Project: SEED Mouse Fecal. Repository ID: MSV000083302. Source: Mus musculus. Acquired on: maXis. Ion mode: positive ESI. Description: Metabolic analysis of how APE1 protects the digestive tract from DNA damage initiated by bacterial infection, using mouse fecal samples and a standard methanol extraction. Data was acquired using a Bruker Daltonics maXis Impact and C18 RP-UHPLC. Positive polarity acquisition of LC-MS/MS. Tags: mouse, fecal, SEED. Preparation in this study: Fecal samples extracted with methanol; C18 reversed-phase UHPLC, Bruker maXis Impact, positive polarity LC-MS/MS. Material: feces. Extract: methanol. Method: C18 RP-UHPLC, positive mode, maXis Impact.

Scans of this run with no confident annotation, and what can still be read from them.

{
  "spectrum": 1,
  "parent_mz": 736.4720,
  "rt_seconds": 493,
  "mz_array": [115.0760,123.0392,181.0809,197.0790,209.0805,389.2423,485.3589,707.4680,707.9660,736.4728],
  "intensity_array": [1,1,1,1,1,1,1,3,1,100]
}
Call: Fragments with one fitting formula: 115.0760 C6H11O2+.

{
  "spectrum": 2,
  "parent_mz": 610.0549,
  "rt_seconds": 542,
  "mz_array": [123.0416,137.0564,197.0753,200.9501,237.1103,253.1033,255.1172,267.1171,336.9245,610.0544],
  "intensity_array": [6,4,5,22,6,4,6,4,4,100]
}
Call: Not annotated.

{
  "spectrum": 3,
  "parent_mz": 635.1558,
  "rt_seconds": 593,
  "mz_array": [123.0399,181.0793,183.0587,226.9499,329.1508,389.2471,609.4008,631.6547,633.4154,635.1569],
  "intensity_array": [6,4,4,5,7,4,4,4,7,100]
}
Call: Tentative composition C27H32NaO16+. A better scan would help confirm this.

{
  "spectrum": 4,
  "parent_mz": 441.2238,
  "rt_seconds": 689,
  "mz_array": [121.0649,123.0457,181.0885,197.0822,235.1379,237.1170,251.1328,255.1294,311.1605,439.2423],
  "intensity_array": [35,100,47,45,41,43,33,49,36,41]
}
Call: Fragments with one fitting formula: 121.0649 C8H9O+.

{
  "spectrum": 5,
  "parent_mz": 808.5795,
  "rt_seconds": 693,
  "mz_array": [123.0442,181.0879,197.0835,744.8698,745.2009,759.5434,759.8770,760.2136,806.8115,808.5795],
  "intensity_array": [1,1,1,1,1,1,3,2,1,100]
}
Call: Fragments with one fitting formula: 123.0442 C7H7O2+.

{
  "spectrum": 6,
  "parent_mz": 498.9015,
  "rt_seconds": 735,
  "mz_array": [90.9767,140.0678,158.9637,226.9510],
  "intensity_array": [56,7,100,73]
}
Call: Likely salt cluster ion: C7H3O10F6Na6+.
